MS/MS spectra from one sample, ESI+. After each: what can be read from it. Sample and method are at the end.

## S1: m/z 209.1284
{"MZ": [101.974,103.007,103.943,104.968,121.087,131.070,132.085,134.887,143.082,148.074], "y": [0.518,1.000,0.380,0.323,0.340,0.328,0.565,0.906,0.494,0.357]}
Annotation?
Best ion formula, uncertain: C11H17N2O2+. Much of the strong signal is not assigned to this ion. Retention time: 39.9 min.

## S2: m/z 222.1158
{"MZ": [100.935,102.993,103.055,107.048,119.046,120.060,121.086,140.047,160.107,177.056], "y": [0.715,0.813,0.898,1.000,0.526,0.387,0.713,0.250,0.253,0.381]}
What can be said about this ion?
By mass alone: 121.086 C5H13O3+. Retention time: 39.5 min.

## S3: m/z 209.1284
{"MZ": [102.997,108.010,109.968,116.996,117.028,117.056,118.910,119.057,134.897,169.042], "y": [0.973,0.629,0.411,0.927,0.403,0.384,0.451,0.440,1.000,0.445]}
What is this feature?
No confident match or formula. Retention time: 38.3 min.

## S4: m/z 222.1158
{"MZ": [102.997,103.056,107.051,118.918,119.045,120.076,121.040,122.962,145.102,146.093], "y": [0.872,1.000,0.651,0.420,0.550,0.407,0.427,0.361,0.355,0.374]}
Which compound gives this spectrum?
By mass alone: 145.102 C11H13+. Retention time: 38.3 min.

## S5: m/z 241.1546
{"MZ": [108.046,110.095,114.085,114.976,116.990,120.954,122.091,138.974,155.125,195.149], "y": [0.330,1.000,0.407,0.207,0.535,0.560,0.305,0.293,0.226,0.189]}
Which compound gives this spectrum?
Best ion formula, uncertain: C12H21N2O3+. Much of the strong signal is not assigned to this ion. Retention time: 40.0 min.

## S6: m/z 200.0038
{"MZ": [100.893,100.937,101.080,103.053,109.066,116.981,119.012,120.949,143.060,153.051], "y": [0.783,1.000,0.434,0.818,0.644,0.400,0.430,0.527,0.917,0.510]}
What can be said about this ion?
No confident match or formula. Retention time: 39.1 min.

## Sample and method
Listed for the study as a whole: rat, mouse
Instrument: 6530 QTOF/MS
Preparation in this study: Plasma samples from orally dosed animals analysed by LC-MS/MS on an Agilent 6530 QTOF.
Run details: time: 4 h; material: plasma
Study: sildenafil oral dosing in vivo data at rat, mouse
